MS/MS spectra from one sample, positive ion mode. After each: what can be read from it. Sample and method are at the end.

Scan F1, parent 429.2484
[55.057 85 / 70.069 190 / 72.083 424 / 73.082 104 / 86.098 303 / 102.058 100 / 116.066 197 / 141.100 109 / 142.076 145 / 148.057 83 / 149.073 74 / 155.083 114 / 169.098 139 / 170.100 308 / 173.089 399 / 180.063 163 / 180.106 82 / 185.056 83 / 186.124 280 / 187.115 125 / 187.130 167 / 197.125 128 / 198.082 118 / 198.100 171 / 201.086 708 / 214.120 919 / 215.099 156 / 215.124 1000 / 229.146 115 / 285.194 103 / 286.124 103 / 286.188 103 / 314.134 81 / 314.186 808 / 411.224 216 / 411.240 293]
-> Neutral losses: H2O to 411.240. Retention time: 5.9 min.

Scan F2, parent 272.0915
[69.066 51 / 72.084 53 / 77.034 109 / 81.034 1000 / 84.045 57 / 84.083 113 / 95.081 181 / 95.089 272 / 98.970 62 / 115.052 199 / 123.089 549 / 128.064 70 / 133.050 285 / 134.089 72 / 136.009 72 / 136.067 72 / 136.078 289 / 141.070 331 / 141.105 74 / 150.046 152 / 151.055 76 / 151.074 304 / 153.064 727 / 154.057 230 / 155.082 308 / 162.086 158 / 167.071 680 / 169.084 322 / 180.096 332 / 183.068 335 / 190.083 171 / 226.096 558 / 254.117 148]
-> Fragments with one fitting formula: 141.070 C11H9+, 84.045 C4H6NO+. Retention time: 5.9 min.

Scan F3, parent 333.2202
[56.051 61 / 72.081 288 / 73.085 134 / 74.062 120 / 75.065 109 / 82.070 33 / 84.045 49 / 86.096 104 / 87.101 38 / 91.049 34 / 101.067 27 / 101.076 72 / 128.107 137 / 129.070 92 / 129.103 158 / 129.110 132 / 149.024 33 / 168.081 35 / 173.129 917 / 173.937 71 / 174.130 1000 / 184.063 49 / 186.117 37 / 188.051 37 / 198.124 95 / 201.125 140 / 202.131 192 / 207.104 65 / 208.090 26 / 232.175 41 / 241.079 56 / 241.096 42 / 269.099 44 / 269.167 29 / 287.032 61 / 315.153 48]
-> Fragments with one fitting formula: 129.070 C10H9+, 86.096 C5H12N+, 72.081 C4H10N+. Retention time: 5.8 min.

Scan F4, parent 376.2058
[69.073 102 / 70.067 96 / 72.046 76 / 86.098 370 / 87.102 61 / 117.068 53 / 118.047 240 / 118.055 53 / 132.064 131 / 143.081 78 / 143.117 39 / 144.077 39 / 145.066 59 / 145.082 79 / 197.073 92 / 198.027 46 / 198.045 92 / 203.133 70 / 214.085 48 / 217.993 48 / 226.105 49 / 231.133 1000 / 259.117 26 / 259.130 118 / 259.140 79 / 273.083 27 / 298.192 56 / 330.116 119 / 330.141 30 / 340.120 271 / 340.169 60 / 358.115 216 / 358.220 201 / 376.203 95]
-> Composition C16H30N3O7+; not identified further. A better scan would help confirm this. Retention time: 5.9 min.

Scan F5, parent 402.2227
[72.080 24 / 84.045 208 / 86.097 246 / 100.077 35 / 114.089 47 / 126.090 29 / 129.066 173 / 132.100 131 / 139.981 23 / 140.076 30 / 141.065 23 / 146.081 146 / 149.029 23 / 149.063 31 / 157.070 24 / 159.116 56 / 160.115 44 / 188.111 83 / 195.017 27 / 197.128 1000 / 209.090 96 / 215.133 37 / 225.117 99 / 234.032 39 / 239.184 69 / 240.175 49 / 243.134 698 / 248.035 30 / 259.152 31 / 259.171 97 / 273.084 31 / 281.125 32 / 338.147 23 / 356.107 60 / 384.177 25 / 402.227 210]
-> Fragments with one fitting formula: 146.081 C6H12NO3+, 86.097 C5H12N+, 84.045 C4H6NO+. Retention time: 5.8 min.

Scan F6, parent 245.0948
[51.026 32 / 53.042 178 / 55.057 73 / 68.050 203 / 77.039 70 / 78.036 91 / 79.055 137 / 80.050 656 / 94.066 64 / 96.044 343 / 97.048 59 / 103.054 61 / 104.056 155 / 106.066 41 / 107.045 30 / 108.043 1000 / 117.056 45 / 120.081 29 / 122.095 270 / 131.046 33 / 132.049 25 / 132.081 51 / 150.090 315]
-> Fragments with one fitting formula: 103.054 C8H7+, 94.066 C6H8N+, 80.050 C5H6N+, 79.055 C6H7+, 77.039 C6H5+, 68.050 C4H6N+. Retention time: 5.9 min.

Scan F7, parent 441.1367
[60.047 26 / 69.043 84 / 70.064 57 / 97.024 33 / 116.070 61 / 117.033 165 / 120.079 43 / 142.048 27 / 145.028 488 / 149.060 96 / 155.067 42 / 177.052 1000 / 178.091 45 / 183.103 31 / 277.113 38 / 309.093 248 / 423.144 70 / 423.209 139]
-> Tentative composition C20H25O11+. Possibly formed in the source. Retention time: 5.9 min.

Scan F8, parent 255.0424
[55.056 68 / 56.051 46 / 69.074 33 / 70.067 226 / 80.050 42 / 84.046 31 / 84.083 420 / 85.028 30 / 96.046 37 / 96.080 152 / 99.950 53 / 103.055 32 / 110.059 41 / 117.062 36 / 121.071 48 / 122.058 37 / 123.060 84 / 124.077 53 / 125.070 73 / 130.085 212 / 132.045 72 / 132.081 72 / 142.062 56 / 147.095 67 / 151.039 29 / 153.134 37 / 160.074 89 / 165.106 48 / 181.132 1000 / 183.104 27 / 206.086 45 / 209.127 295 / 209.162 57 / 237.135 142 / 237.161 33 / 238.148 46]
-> Fragments with one fitting formula: 132.081 C9H10N+, 124.077 C7H10NO+, 96.080 C6H10N+. Retention time: 5.9 min.

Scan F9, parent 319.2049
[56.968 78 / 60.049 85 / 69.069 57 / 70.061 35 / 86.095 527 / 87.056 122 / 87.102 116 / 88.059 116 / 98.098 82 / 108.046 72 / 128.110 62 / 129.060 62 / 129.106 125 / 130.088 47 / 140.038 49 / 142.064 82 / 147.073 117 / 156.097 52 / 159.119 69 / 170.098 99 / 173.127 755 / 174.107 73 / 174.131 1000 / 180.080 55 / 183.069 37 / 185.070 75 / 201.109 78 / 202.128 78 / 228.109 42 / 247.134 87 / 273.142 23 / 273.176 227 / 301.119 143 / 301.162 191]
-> Composition C14H28N3O5+; not identified further. What was isolated is the M+1 isotope of that ion. Retention time: 5.8 min.

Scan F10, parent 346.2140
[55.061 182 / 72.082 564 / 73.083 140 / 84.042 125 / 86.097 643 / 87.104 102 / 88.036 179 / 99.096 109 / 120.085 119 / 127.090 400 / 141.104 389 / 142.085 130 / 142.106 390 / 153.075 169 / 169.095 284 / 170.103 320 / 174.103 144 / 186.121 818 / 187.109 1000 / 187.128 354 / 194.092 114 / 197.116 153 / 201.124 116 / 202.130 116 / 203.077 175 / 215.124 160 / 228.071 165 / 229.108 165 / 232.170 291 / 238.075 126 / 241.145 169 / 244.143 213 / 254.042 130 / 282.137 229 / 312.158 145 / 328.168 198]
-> Fragments with one fitting formula: 86.097 C5H12N+, 72.082 C4H10N+. Retention time: 5.8 min.

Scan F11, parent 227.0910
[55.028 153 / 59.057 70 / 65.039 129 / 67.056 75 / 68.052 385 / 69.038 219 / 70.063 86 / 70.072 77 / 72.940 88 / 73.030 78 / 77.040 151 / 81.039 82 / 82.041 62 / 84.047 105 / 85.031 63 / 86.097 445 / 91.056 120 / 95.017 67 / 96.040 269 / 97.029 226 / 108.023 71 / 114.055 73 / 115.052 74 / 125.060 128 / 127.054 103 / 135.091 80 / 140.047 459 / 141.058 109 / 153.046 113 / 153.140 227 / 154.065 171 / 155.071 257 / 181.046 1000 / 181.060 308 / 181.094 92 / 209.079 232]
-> Neutral losses: C6H10O5 to 65.039. Fragments with one fitting formula: 127.054 C10H7+, 97.029 C5H5O2+, 77.040 C6H5+, 65.039 C5H5+, 55.028 C2H3N2+. Retention time: 5.9 min.

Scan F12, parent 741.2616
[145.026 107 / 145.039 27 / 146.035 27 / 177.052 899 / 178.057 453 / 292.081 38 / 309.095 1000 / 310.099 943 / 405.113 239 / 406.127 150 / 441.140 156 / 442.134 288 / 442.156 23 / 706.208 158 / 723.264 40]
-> Composition C30H46NO20+; not identified further. What was isolated is the M+1 isotope of that ion. Retention time: 5.9 min.

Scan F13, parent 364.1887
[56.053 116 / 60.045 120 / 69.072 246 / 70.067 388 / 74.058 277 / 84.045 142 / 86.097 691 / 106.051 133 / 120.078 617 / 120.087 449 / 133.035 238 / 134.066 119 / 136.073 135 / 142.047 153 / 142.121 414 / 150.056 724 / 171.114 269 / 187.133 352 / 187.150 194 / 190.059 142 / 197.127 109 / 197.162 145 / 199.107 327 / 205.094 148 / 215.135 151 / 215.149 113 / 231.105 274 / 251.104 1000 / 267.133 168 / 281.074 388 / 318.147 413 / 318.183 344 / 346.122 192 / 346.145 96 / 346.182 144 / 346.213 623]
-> Neutral losses: C2H6O to 318.147. Fragments with one fitting formula: 86.097 C5H12N+, 84.045 C4H6NO+, 60.045 C2H6NO+. Retention time: 5.8 min.

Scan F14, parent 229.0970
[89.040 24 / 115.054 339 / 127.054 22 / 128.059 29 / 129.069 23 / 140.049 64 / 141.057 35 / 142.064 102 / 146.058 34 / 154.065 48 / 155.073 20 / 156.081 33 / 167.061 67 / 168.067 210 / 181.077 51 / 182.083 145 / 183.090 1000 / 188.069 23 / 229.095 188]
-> C13H13N2O2+; most likely C13H12N2O2 as [M+H]+. No structure assigned. Retention time: 5.9 min.

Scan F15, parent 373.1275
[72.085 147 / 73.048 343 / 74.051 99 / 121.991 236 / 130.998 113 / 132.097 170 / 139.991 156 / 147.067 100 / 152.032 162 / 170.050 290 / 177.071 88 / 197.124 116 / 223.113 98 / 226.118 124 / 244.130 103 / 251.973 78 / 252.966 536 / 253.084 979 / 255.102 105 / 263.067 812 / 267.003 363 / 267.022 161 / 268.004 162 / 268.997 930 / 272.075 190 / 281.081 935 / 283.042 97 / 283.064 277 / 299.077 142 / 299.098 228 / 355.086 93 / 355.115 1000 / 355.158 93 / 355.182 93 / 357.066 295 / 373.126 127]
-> Tentative composition C20H21O7+. Much of the strong signal is not assigned to this ion. Retention time: 5.8 min.

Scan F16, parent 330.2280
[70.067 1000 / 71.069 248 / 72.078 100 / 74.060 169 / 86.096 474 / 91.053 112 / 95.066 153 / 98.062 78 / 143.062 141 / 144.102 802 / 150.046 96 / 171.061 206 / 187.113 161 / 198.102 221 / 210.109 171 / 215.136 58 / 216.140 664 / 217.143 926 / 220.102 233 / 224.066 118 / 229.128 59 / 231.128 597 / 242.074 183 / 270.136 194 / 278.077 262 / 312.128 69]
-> Fragments with one fitting formula: 86.096 C5H12N+, 74.060 C3H8NO+. Retention time: 5.9 min.

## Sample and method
Source given for the study: vinegar
Mass spectrometer: Agilent 5977B,  TripleTOF5600
Sample: material: commercial vinegar
Title: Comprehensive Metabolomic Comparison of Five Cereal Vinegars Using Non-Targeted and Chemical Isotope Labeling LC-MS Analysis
